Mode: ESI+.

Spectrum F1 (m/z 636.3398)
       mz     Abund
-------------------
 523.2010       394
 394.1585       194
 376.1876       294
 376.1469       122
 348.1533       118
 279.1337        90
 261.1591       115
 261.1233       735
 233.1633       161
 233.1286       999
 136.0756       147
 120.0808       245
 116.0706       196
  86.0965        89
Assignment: Ion C34H46N5O7+, likely [M+H]+ of C34H45N5O7; structure open. This scan alone may not settle the call. (p = 0.91). Retention time: 2.8 min.
Fragment ions: 376.1876: C19H26N3O5+ | 279.1337: C14H19N2O4+ | 261.1591: C15H21N2O2+ | 261.1233: C14H17N2O3+ | 233.1633: C12H19N5+• | 233.1286: C13H17N2O2+ | 136.0756: C8H10NO+ | 120.0808: C8H10N+ | 116.0706: C5H10NO2+ | 86.0965: C5H12N+
Possible structures for C34H45N5O7 [M+H]+ (probability): CC(C)CC(NC(=O)C(N)Cc1ccccc1)C(=O)N1CCCC1C(=O)NC(Cc1ccc(O)cc1)C(=O)N1CCCC1C(=O)O (in silico) (0.05) | CCC(C)C(NC(=O)C(N)Cc1ccccc1)C(=O)N1CCCC1C(=O)NC(Cc1ccc(O)cc1)C(=O)N1CCCC1C(=O)O (in silico) (0.05) | other (0.90)

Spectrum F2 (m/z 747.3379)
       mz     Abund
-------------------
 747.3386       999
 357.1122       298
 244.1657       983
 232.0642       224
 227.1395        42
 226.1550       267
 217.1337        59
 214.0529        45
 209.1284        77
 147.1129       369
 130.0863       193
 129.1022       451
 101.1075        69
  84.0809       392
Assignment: Small ions: 147.1129 C6H15N2O2+, 130.0863 C6H12NO2+, 129.1022 C6H13N2O+, 101.1075 C5H13N2+, 84.0809 C5H10N+. Candidate ion formulas, none certain: C43H47N4O8+, score 0.17. Retention time: 2.8 min.

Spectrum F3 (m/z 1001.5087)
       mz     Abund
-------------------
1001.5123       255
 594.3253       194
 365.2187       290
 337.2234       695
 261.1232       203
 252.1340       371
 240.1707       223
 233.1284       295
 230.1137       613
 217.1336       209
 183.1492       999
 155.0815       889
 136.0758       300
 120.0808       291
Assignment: [M+H]+ of C50H68N10O12; a weak lead is CCC(C)C(NC(=O)C1CCCN1C(=O)CNC(=O)C1CCCN1C(=O)C(Cc1ccccc1)NC(=O)C1CCCN1C(=O)C(N)Cc1ccc(O)cc1)C(=O)N1CCCC1C(=O)NC(CC(N)=O)C(=O)O or something close to it. (p = 0.52). Retention time: 2.8 min.
Fragment ions: 1001.5123: precursor | 261.1232: C14H17N2O3+ | 252.1340: C12H18N3O3+ | 240.1707: C12H22N3O2+ | 233.1284: C13H17N2O2+ | 230.1137: C9H16N3O4+ | 217.1336: C13H17N2O+ | 183.1492: C10H19N2O+ | 155.0815: C7H11N2O2+ | 136.0758: C8H10NO+ | 120.0808: C8H10N+
Possible structures for C50H68N10O12 [M+H]+ (probability): CCC(C)C(NC(=O)C1CCCN1C(=O)CNC(=O)C1CCCN1C(=O)C(Cc1ccccc1)NC(=O)C1CCCN1C(=O)C(N)Cc1ccc(O)cc1)C(=O)N1CCCC1C(=O)NC(CC(N)=O)C(=O)O (0.39) | other (0.61)

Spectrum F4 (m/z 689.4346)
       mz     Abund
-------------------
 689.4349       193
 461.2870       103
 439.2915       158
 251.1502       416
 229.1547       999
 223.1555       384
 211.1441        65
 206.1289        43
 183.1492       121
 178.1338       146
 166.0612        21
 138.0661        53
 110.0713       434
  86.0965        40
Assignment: [M+H]+ of C34H56N8O7; a weak lead is CC(C)CC(NC(=O)C1CCCN1C(=O)C(CC(C)C)NC(=O)C1CCCN1C(=O)C(CC(C)C)NC(=O)C(N)Cc1cnc[nH]1)C(=O)O or something close to it. (p = 0.51). Retention time: 2.8 min.
Fragment ions: 689.4349: precursor | 461.2870: C23H37N6O4+ | 251.1502: C12H19N4O2+ | 229.1547: C11H21N2O3+ | 223.1555: C11H19N4O+ | 211.1441: C11H19N2O2+ | 206.1289: C11H16N3O+ | 183.1492: C10H19N2O+ | 178.1338: C10H16N3+ | 138.0661: C6H8N3O+ | 110.0713: C5H8N3+ | 86.0965: C5H12N+
Possible structures for C34H56N8O7 [M+H]+ (probability): CC(C)CC(NC(=O)C1CCCN1C(=O)C(CC(C)C)NC(=O)C1CCCN1C(=O)C(CC(C)C)NC(=O)C(N)Cc1cnc[nH]1)C(=O)O (0.31) | CC(C)CC(N)C(=O)NC(Cc1cnc[nH]1)C(=O)NC(CC(C)C)C(=O)N1CCCC1C(=O)NC(CC(C)C)C(=O)N1CCCC1C(=O)O (0.04) | other (0.65)

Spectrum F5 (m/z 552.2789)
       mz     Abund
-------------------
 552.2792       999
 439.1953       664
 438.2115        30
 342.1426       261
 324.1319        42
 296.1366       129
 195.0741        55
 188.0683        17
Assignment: [M+Na]+ of C27H39N5O6; a weak lead is CC(C)CC(NC(=O)C1CCCN1C(=O)C(Cc1ccccc1)NC(=O)C1CCCN1C(=O)CN)C(=O)O or something close to it. (p = 0.52). Retention time: 2.8 min.
Fragment ions: 552.2792: precursor | 439.1953: C21H28N4NaO5+ | 438.2115: C21H29N5NaO4+ | 342.1426: C16H21N3NaO4+ | 324.1319: C16H19N3NaO3+ | 195.0741: C7H12N2NaO3+
Possible structures for C27H39N5O6 [M+Na]+ (probability): CCC(C)C(NC(=O)C1CCCN1C(=O)C(Cc1ccccc1)NC(=O)C1CCCN1C(=O)CN)C(=O)O (0.30) | CC(C)CC(NC(=O)C1CCCN1C(=O)C(Cc1ccccc1)NC(=O)C1CCCN1C(=O)CN)C(=O)O (0.19) | other (0.51)

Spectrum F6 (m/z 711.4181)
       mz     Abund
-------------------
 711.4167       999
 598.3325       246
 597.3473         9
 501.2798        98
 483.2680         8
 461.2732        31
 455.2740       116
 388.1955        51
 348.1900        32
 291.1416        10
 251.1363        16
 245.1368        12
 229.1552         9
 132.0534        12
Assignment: Ion C34H56N8NaO7+, likely [M+Na]+ of C34H56N8O7; structure open. (p = 0.99). Retention time: 2.8 min.
Fragment ions: 711.4167: precursor | 598.3325: C28H45N7NaO6+ | 132.0534: C5H7N3Na+
Possible structures for C34H56N8O7 [M+Na]+ (probability): CC(C)CC(NC(=O)C1CCCN1C(=O)C(CC(C)C)NC(=O)C1CCCN1C(=O)C(CC(C)C)NC(=O)C(N)Cc1cnc[nH]1)C(=O)O (0.27) | other (0.73)

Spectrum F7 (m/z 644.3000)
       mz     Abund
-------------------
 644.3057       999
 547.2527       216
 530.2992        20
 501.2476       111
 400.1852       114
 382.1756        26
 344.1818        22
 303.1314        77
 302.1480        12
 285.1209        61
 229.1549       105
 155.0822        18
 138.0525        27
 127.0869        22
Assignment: Small ions: 155.0822 C7H11N2O2+, 127.0869 C6H11N2O+. Retention time: 2.8 min.

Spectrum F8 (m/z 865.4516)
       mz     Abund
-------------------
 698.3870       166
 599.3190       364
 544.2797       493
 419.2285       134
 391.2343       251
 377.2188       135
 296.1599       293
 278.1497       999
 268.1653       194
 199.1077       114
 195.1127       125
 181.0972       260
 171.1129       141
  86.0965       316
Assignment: Small ions: 171.1129 C8H15N2O2+, 86.0965 C5H12N+. Retention time: 2.8 min.

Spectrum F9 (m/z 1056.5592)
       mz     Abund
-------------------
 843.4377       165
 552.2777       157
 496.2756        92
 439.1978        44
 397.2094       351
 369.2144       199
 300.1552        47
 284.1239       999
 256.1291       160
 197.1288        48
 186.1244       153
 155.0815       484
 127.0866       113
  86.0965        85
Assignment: Small ions: 155.0815 C7H11N2O2+, 127.0866 C6H11N2O+, 86.0965 C5H12N+. Retention time: 2.9 min.

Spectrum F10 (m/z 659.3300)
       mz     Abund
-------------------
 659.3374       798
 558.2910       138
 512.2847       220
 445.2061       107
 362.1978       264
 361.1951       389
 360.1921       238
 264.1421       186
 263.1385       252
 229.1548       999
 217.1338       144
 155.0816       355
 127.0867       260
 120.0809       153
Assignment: Small ions: 155.0816 C7H11N2O2+, 127.0867 C6H11N2O+, 120.0809 C8H10N+. Retention time: 2.9 min.

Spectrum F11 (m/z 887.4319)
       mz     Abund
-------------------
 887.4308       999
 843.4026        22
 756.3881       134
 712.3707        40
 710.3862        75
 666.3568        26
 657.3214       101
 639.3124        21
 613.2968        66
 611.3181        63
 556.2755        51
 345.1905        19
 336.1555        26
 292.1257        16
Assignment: Ion formula probably C42H63N8O11S+. This ion alone may not settle the call. (p = 0.62). Retention time: 2.9 min.
Fragment ions: 887.4308: precursor | 336.1555: C16H22N3O5+ | 292.1257: C9H18N5O6+

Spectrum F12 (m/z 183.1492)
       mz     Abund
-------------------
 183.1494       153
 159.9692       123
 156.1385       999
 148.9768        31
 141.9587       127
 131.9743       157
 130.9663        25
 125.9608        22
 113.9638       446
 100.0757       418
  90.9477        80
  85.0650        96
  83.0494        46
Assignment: Ion C10H19N2O+, likely [M+H]+ of C10H18N2O; structure open. This scan alone may not settle the call. (p = 0.93). Retention time: 2.9 min.
Fragment ions: 183.1494: precursor | 156.1385: C9H18NO+ (loss of HCN) | 100.0757: C5H10NO+ (loss of C5H9N) | 85.0650: C5H9O+ (loss of C5H10N2) | 83.0494: C5H7O+

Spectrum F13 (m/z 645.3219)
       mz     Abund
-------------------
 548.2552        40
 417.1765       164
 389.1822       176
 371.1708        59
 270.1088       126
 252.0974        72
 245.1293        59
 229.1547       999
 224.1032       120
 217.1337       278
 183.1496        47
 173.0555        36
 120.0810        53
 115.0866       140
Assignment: Small ions: 120.0810 C8H10N+, 115.0866 C5H11N2O+. Retention time: 2.9 min.

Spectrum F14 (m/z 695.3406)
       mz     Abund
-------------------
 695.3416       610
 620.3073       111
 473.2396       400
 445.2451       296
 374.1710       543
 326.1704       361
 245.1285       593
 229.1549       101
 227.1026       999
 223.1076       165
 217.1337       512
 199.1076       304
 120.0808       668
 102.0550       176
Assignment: Ion C35H47N6O9+, likely [M+H]+ of C35H46N6O9; structure open. Likely class: Polypeptides. This scan alone may not settle the call. (p = 0.86). Retention time: 2.9 min.
Fragment ions: 695.3416: precursor | 620.3073: C33H42N5O7+ (loss of C2H5NO2) | 473.2396: C24H33N4O6+ | 374.1710: C19H24N3O5+ | 326.1704: C15H24N3O5+ | 245.1285: C14H17N2O2+ | 229.1549: C11H21N2O3+ | 227.1026: C10H15N2O4+ | 223.1076: C11H15N2O3+ | 217.1337: C13H17N2O+ | 199.1076: C9H15N2O3+ | 120.0808: C8H10N+ | 102.0550: C4H8NO2+
Possible structures for C35H46N6O9 [M+H]+ (probability): CC(C)C(NC(=O)C(CCC(=O)O)NC(=O)C1CCCN1C(=O)C(N)Cc1ccccc1)C(=O)NC(Cc1ccccc1)C(=O)NCC(=O)O (in silico) (0.17) | other (0.83)

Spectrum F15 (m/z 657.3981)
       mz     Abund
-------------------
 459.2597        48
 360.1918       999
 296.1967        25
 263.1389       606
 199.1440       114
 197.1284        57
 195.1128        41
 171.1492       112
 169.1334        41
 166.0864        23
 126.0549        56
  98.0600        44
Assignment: Likely CC(C)C(N)C(=O)NC(C(=O)NC(C(=O)N1CCCC1C(=O)N1CCCC1C(=O)NC(Cc1ccccc1)C(=O)O)C(C)C)C(C)C or a close isomer (C34H52N6O7, [M+H]+). Likely class: Polypeptides. (p = 0.72). Retention time: 2.9 min.
Fragment ions: 459.2597: C24H35N4O5+ | 360.1918: C19H26N3O4+ | 263.1389: C14H19N2O3+ | 199.1440: C10H19N2O2+ | 197.1284: C10H17N2O2+ | 195.1128: C10H15N2O2+ | 171.1492: C9H19N2O+ | 169.1334: C9H17N2O+ | 126.0549: C6H8NO2+ | 98.0600: C5H8NO+
Possible structures for C34H52N6O7 [M+H]+ (probability): CC(C)C(N)C(=O)NC(C(=O)NC(C(=O)N1CCCC1C(=O)N1CCCC1C(=O)NC(Cc1ccccc1)C(=O)O)C(C)C)C(C)C (0.72) | other (0.28)

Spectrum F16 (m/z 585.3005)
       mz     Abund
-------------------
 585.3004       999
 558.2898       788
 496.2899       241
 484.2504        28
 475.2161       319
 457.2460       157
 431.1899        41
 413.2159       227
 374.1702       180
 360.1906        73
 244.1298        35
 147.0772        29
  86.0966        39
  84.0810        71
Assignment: Precursor loses HCN to 558.2898. Small ions: 84.0810 C5H10N+. Retention time: 2.9 min.

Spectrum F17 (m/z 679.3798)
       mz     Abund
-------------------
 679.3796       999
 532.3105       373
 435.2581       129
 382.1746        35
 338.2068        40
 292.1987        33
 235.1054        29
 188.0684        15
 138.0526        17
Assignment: Likely CC(C)C(N)C(=O)NC(C(=O)NC(C(=O)N1CCCC1C(=O)N1CCCC1C(=O)NC(Cc1ccccc1)C(=O)O)C(C)C)C(C)C or a close isomer (C34H52N6O7, [M+Na]+). Likely class: Polypeptides. (p = 0.76). Retention time: 2.9 min.
Fragment ions: 679.3796: precursor | 532.3105: C25H43N5NaO6+ | 382.1746: C19H25N3NaO4+ | 338.2068: C17H28N3O4+ | 235.1054: C10H16N2NaO3+ | 138.0526: C5H9NNaO2+
Possible structures for C34H52N6O7 [M+Na]+ (probability): CC(C)C(N)C(=O)NC(C(=O)NC(C(=O)N1CCCC1C(=O)N1CCCC1C(=O)NC(Cc1ccccc1)C(=O)O)C(C)C)C(C)C (0.76) | other (0.24)

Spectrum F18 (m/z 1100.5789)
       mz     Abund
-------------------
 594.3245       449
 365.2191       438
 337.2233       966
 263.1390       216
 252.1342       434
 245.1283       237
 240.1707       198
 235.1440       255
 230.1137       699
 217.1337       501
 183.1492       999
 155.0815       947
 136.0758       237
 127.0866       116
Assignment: [M+H]+ of C55H77N11O13; a weak lead is CCC(C)C(NC(=O)C1CCCN1C(=O)CNC(=O)C1CCCN1C(=O)C(Cc1ccccc1)NC(=O)C1CCCN1C(=O)C(Cc1ccc(O)cc1)NC(=O)C(N)C(C)C)C(=O)N1CCCC1C(=O)NC(CC(N)=O)C(=O)O or something close to it. (p = 0.51). Retention time: 2.9 min.
Fragment ions: 263.1390: C14H19N2O3+ | 252.1342: C12H18N3O3+ | 245.1283: C14H17N2O2+ | 240.1707: C12H22N3O2+ | 235.1440: C13H19N2O2+ | 230.1137: C9H16N3O4+ | 217.1337: C13H17N2O+ | 183.1492: C10H19N2O+ | 155.0815: C7H11N2O2+ | 136.0758: C8H10NO+ | 127.0866: C6H11N2O+
Possible structures for C55H77N11O13 [M+H]+ (probability): CCC(C)C(NC(=O)C1CCCN1C(=O)CNC(=O)C1CCCN1C(=O)C(Cc1ccccc1)NC(=O)C1CCCN1C(=O)C(Cc1ccc(O)cc1)NC(=O)C(N)C(C)C)C(=O)N1CCCC1C(=O)NC(CC(N)=O)C(=O)O (0.20) | other (0.80)

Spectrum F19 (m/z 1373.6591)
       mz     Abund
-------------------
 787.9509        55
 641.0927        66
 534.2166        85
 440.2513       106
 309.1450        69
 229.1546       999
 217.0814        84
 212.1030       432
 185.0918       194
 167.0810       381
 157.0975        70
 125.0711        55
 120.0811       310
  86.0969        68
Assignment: Small ions: 157.0975 C7H13N2O2+, 125.0711 C6H9N2O+, 120.0811 C8H10N+, 86.0969 C5H12N+. Retention time: 3.0 min.

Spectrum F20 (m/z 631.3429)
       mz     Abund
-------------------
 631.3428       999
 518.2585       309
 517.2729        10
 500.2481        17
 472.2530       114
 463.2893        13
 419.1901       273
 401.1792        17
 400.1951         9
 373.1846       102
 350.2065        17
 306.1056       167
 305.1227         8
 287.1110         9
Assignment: Ion C29H48N6NaO8+, likely [M+Na]+ of C29H48N6O8; structure open. (p = 0.82). Retention time: 3.0 min.
Fragment ions: 631.3428: precursor | 518.2585: C23H37N5NaO7+ | 500.2481: C23H35N5NaO6+ | 472.2530: C22H35N5NaO5+

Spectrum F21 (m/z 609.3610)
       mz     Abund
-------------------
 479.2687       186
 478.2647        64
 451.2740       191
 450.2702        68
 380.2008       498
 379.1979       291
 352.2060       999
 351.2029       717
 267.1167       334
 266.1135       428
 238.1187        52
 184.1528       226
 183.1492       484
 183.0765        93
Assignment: Ion C29H49N6O8+, likely [M+H]+ of C29H48N6O8; structure open. This scan alone may not settle the call. (p = 0.80). Retention time: 3.0 min.
Fragment ions: 478.2647: C23H36N5O6+ | 450.2702: C22H36N5O5+ | 379.1979: C18H27N4O5+ | 267.1167: C21H15+ | 266.1135: C12H16N3O4+ | 238.1187: C11H16N3O3+ | 183.1492: C10H19N2O+ | 183.0765: C8H11N2O3+

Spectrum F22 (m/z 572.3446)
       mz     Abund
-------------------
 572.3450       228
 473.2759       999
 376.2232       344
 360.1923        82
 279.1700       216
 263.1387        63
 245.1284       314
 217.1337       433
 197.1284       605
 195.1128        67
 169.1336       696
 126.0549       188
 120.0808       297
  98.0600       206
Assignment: [M+H]+ of C30H45N5O6; a weak lead is CC(C)CC(NC(=O)C(Cc1ccccc1)NC(=O)C1CCCN1C(=O)C1CCCN1C(=O)C(N)C(C)C)C(=O)O or something close to it. (p = 0.57). Retention time: 3.0 min.
Fragment ions: 572.3450: precursor | 473.2759: C25H37N4O5+ (loss of C5H9NO) | 376.2232: C20H30N3O4+ | 360.1923: C19H26N3O4+ | 279.1700: C15H23N2O3+ | 263.1387: C14H19N2O3+ | 245.1284: C14H17N2O2+ | 217.1337: C13H17N2O+ | 197.1284: C10H17N2O2+ | 195.1128: C10H15N2O2+ | 169.1336: C9H17N2O+ | 126.0549: C6H8NO2+ | 120.0808: C8H10N+ | 98.0600: C5H8NO+
Possible structures for C30H45N5O6 [M+H]+ (probability): CC(C)CC(NC(=O)C(Cc1ccccc1)NC(=O)C1CCCN1C(=O)C1CCCN1C(=O)C(N)C(C)C)C(=O)O (0.57) | CCC(C)C(NC(=O)C(Cc1ccccc1)NC(=O)C1CCCN1C(=O)C1CCCN1C(=O)C(N)C(C)C)C(=O)O (in silico) (0.05) | other (0.38)

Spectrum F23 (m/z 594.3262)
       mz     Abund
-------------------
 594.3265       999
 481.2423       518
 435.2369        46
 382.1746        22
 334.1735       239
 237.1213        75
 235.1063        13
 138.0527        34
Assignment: [M+Na]+ of C30H45N5O6; a weak lead is CC(C)CC(NC(=O)C(Cc1ccccc1)NC(=O)C1CCCN1C(=O)C1CCCN1C(=O)C(N)C(C)C)C(=O)O or something close to it. (p = 0.52). Retention time: 3.0 min.
Fragment ions: 594.3265: precursor | 481.2423: C24H34N4NaO5+ | 435.2369: C23H32N4NaO3+ | 382.1746: C19H25N3NaO4+ | 237.1213: C10H18N2NaO3+ | 138.0527: C5H9NNaO2+
Possible structures for C30H45N5O6 [M+Na]+ (probability): CC(C)CC(NC(=O)C(Cc1ccccc1)NC(=O)C1CCCN1C(=O)C1CCCN1C(=O)C(N)C(C)C)C(=O)O (0.37) | CCC(C)C(NC(=O)C(Cc1ccccc1)NC(=O)C1CCCN1C(=O)C1CCCN1C(=O)C(N)C(C)C)C(=O)O (in silico) (0.07) | other (0.56)

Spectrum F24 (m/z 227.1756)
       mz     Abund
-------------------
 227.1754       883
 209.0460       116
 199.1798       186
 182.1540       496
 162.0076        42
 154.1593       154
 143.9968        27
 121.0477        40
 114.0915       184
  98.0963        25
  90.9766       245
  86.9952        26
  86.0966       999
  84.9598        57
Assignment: Ion C12H23N2O2+, likely [M+H]+ of C12H22N2O2; structure open. Likely class: Carboxylic acids and derivatives. (p = 0.75). Retention time: 3.0 min.
Fragment ions: 227.1754: precursor | 199.1798: C11H23N2O+ (loss of CO) | 182.1540: C11H20NO+ (loss of CH3NO) | 154.1593: C10H20N+ (loss of C2H3NO2) | 114.0915: C6H12NO+ | 86.0966: C5H12N+
Possible structures for C12H22N2O2 [M+H]+ (probability): Cyclo(L-leucyl-leucyl), CC(C)CC1NC(=O)C(CC(C)C)NC1=O (0.44) | Cyclo-(Leu-Ile), CCC(C)C1N=C(O)C(CC(C)C)N=C1O (0.10) | cyclo(L-isoleucyl-isoleucyl), CCC(C)C1NC(=O)C(C(C)CC)NC1=O (0.06) | other (0.40)

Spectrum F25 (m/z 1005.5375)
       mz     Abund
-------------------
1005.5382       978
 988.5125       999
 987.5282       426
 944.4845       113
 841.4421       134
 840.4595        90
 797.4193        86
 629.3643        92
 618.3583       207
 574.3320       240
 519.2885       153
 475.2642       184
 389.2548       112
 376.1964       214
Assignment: Ion formula probably C48H74N10NaO12+. (p = 0.63). Retention time: 3.0 min.
Fragment ions: 1005.5382: precursor | 988.5125: C48H71N9NaO12+ (loss of NH3) | 987.5282: C48H72N10NaO11+ (loss of H2O) | 944.4845: C46H67N9NaO11+ (loss of C2H7NO) | 841.4421: C39H62N8NaO11+

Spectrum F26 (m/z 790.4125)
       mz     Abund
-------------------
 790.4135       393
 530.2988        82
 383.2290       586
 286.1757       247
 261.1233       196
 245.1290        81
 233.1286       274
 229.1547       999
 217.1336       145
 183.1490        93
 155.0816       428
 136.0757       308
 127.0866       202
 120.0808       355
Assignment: Likely CCC(C)C(NC(=O)C1CCCN1C(=O)CNC(=O)C1CCCN1C(=O)C(Cc1ccccc1)NC(=O)C1CCCN1C(=O)C(N)Cc1ccc(O)cc1)C(=O)O or a close isomer (C41H55N7O9, [M+H]+). (p = 0.72). Retention time: 3.0 min.
Fragment ions: 790.4135: precursor | 286.1757: C13H24N3O4+ | 261.1233: C14H17N2O3+ | 245.1290: C14H17N2O2+ | 233.1286: C13H17N2O2+ | 229.1547: C11H21N2O3+ | 217.1336: C13H17N2O+ | 183.1490: C10H19N2O+ | 155.0816: C7H11N2O2+ | 136.0757: C8H10NO+ | 127.0866: C6H11N2O+ | 120.0808: C8H10N+
Possible structures for C41H55N7O9 [M+H]+ (probability): CCC(C)C(NC(=O)C1CCCN1C(=O)CNC(=O)C1CCCN1C(=O)C(Cc1ccccc1)NC(=O)C1CCCN1C(=O)C(N)Cc1ccc(O)cc1)C(=O)O (0.72) | other (0.28)

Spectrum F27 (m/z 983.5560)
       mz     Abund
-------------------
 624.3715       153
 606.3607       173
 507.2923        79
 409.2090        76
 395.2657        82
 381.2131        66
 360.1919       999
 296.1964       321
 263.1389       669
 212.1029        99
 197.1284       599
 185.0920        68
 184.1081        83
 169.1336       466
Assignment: Ion C48H75N10O12+, likely [M+H]+ of C48H74N10O12; structure open. (p = 0.81). Retention time: 3.0 min.
Fragment ions: 296.1964: C15H26N3O3+ | 263.1389: C14H19N2O3+ | 212.1029: C9H14N3O3+ | 197.1284: C10H17N2O2+ | 185.0920: C8H13N2O3+ | 184.1081: C8H14N3O2+ | 169.1336: C9H17N2O+

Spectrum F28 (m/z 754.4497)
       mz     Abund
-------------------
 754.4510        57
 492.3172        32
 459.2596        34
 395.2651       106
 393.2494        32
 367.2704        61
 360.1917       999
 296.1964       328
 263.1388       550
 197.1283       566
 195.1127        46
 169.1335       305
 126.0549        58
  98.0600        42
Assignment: Ion C39H60N7O8+, likely [M+H]+ of C39H59N7O8; structure open. (p = 0.88). Retention time: 3.0 min.
Fragment ions: 754.4510: precursor | 360.1917: C19H26N3O4+ | 296.1964: C15H26N3O3+ | 263.1388: C14H19N2O3+ | 197.1283: C10H17N2O2+ | 195.1127: C10H15N2O2+ | 169.1335: C9H17N2O+ | 126.0549: C6H8NO2+ | 98.0600: C5H8NO+
Possible structures for C39H59N7O8 [M+H]+ (probability): CC(C)C(N)C(=O)N1CCCC1C(=O)NC(C(=O)NC(C(=O)N1CCCC1C(=O)N1CCCC1C(=O)NC(Cc1ccccc1)C(=O)O)C(C)C)C(C)C (in silico) (0.12) | other (0.88)

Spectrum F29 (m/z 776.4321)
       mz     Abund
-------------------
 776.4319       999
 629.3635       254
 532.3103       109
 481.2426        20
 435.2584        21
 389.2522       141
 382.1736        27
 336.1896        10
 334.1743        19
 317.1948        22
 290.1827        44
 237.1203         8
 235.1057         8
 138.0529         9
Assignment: Ion C39H59N7NaO8+, likely [M+Na]+ of C39H59N7O8; structure open. (p = 0.77). Retention time: 3.0 min.
Fragment ions: 776.4319: precursor | 435.2584: C20H36N4NaO5+ | 290.1827: C11H24N5O4+
Possible structures for C39H59N7O8 [M+Na]+ (probability): CC(C)C(N)C(=O)N1CCCC1C(=O)NC(C(=O)NC(C(=O)N1CCCC1C(=O)N1CCCC1C(=O)NC(Cc1ccccc1)C(=O)O)C(C)C)C(C)C (in silico) (0.14) | other (0.86)

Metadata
Listed for the study as a whole: Pseudomonas, Bacillus
MS platform: Q Exactive
Medium: LB
Time: 96 hours
Study: Pseud Bac timecourse
